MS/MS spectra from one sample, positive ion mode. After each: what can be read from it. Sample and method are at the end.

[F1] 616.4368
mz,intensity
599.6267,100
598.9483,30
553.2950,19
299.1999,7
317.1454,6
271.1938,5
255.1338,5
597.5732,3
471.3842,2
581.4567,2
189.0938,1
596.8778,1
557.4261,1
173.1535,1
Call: Composition C40H58NO4+; not identified further. This scan alone may not settle the call. Much of the strong signal is not assigned to this ion. Elutes at 14.2 min.

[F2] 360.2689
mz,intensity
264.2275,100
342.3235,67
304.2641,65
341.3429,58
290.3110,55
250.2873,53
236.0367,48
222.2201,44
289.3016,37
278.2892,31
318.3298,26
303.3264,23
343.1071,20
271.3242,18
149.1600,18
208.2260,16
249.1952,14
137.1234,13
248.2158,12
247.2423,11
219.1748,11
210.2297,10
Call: Composition C26H34N+; not identified further. This scan alone may not settle the call. Much of the strong signal is not assigned to this ion. Elutes at 14.3 min.

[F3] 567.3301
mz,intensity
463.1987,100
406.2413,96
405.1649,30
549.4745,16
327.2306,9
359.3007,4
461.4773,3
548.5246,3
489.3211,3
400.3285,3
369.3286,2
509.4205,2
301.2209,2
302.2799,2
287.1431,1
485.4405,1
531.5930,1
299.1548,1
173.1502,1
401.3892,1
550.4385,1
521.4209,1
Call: Tentative composition C29H52KO8+. This ion alone may not settle the call. Much of the strong signal is not assigned to this ion. Elutes at 14.4 min.

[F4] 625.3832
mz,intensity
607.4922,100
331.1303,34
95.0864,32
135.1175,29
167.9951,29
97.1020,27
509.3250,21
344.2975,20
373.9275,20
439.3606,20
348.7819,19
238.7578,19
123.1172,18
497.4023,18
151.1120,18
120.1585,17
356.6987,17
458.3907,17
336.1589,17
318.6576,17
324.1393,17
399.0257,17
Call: Low-mass fragments fit 151.1120 C10H15O+, 135.1175 C10H15+, 123.1172 C9H15+, 97.1020 C7H13+. No confident formula. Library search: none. Elutes at 14.5 min.

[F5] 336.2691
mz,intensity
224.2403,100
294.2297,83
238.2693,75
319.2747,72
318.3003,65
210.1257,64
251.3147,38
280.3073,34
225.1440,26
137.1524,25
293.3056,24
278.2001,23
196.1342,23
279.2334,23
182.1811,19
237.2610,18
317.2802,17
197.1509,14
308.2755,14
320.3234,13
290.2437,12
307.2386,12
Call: Precursor loses CO to 308.2755. No confident formula. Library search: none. Elutes at 14.6 min.

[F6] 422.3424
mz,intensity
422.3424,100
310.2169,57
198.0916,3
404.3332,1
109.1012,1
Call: Ion C29H44NO+, likely [M+H]+ of C29H43NO; structure open. Elutes at 14.7 min.
Candidates for C29H43NO [M+H]+, with the chance of each: 0.06 5-[2-(4-ethylcyclohexyl)ethyl]-2-(4-octoxyphenyl)pyridine, CCCCCCCCOc1ccc(-c2ccc(CCC3CCC(CC)CC3)cn2)cc1 | 0.03 2-[4-[2-(3-ethylcyclohexyl)ethyl]phenyl]-5-octoxypyridine, CCCCCCCCOc1ccc(-c2ccc(CCC3CCCC(CC)C3)cc2)nc1 | 0.03 2-[4-[2-(4-ethylcyclohexyl)ethyl]phenyl]-5-octoxypyridine, CCCCCCCCOc1ccc(-c2ccc(CCC3CCC(CC)CC3)cc2)nc1 | 0.88 none of these
Annotated peaks: m/z 198.0916 C13H12NO+ | m/z 310.2169 C21H28NO+ | m/z 422.3424 C29H44NO+ (precursor)

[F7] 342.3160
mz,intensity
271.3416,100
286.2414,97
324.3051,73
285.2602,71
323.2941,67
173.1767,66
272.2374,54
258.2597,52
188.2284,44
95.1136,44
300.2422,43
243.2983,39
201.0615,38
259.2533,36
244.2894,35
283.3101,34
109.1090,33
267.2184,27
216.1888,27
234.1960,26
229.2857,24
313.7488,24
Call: Precursor loses H2O to 324.3051. No confident formula. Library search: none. Elutes at 15.5 min.

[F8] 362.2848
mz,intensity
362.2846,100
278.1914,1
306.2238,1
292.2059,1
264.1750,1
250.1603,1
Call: Ion C26H36N+, likely [M+H]+ of C26H35N; structure open. Elutes at 15.5 min.
Annotated peaks: m/z 250.1603 C18H20N+ | m/z 264.1750 C19H22N+ (C7H14 lost) | m/z 278.1914 C20H24N+ (C6H12 lost) | m/z 292.2059 C21H26N+ (C5H10 lost) | m/z 362.2846 C26H36N+ (precursor)

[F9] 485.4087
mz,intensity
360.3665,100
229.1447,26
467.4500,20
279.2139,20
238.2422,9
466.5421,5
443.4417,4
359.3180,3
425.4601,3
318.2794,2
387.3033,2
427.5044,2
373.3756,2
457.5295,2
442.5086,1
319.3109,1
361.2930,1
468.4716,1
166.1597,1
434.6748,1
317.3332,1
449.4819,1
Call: Tentative composition C29H54N2NaO2+. This ion alone may not settle the call. Elutes at 15.6 min.

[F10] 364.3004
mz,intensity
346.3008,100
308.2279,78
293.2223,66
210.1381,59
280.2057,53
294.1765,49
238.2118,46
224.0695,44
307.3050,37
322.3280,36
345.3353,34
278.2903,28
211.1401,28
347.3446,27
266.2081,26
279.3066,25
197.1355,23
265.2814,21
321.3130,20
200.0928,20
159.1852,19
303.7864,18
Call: Low-mass fragments fit 159.1852 C9H23N2+. No confident formula. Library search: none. Elutes at 15.8 min.

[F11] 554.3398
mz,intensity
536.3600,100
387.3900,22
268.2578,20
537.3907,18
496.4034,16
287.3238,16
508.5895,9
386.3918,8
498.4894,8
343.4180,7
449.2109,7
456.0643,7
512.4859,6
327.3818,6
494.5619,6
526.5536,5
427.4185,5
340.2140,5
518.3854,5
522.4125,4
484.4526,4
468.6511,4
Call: Tentative composition C33H49NO4P+. This ion alone may not settle the call. Much of the strong signal is not assigned to this ion. Elutes at 16.2 min.

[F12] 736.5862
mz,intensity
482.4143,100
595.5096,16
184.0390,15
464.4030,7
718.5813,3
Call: Candidate ion formulas, none certain: C47H78NO5+ (92% of fragment height). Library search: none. Elutes at 17.3 min.

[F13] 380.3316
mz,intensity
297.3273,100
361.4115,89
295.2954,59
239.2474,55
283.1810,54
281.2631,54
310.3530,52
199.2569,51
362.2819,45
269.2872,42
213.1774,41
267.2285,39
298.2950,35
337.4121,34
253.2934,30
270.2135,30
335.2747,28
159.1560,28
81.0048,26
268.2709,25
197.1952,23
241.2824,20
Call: Precursor loses C2H7N to 335.2747. No confident formula. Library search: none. Elutes at 17.8 min.

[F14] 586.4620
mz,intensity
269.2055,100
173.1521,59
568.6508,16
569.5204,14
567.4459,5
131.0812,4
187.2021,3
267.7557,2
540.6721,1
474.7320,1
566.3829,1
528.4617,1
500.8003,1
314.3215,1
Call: Composition C40H60NO2+; not identified further. This scan alone may not settle the call. Much of the strong signal is not assigned to this ion. Elutes at 22.4 min.

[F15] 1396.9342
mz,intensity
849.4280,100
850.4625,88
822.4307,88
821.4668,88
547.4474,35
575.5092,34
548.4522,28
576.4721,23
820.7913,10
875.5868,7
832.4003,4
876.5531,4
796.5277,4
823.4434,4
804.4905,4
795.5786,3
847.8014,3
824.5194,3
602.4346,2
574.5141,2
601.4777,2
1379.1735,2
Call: Tentative composition C75H138NaO17P2+. What was isolated is the M+1 isotope of that ion. Elutes at 24.7 min.

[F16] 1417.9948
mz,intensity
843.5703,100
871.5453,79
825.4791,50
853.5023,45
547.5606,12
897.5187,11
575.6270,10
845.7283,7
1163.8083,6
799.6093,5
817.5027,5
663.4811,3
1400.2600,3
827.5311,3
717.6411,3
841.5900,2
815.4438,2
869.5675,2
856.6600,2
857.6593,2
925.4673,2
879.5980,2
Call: Tentative composition C77H144NO17P2+. What was isolated is the M+1 isotope of that ion. Elutes at 24.8 min.

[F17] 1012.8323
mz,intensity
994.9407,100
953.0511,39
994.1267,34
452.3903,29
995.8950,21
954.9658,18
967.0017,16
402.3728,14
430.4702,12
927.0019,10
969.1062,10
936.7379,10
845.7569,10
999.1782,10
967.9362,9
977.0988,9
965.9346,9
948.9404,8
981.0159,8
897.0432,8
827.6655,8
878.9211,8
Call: Tentative composition C66H110NO6+. Elutes at 25.0 min.

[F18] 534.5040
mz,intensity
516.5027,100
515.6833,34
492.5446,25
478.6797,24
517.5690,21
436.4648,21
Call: Likely inorganic or metal-containing ion. Elutes at 26.4 min.

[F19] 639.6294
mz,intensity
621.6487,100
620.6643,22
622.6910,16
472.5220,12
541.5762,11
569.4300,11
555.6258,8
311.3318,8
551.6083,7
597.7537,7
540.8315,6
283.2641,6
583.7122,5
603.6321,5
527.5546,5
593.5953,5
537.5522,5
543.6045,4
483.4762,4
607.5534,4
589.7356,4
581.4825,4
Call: Likely inorganic or metal-containing ion. Elutes at 26.7 min.

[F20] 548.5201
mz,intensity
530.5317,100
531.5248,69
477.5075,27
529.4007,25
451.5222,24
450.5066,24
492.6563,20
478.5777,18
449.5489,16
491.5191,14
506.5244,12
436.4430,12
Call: Likely inorganic or metal-containing ion. Elutes at 27.2 min.

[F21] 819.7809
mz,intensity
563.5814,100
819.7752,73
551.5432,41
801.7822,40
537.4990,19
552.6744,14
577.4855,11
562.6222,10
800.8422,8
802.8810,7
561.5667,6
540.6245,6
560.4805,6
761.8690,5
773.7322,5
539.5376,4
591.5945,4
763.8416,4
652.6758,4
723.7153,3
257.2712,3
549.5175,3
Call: Tentative composition C53H103O5+. This ion alone may not settle the call. Elutes at 29.0 min.

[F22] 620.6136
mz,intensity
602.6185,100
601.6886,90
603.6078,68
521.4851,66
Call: Likely inorganic or metal-containing ion. Elutes at 29.3 min.

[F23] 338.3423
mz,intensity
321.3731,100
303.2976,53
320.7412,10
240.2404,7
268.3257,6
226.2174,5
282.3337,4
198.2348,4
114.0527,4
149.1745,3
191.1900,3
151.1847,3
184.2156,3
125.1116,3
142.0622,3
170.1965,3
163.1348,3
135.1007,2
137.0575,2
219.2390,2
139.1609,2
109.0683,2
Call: Tentative composition C22H44NO+. This ion alone may not settle the call. Much of the strong signal is not assigned to this ion. Elutes at 32.0 min.

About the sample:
Organism or sample type: Homo sapiens
Mass spectrometer: LTQ Orbitrap Velos
Preparation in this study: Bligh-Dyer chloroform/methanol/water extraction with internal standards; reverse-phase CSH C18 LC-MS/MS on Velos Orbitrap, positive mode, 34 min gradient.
Treatment: viral protein NSP5 C145A mutant plasmid
Strain: HEK293T
Time: 48 h
Material: cells
Study: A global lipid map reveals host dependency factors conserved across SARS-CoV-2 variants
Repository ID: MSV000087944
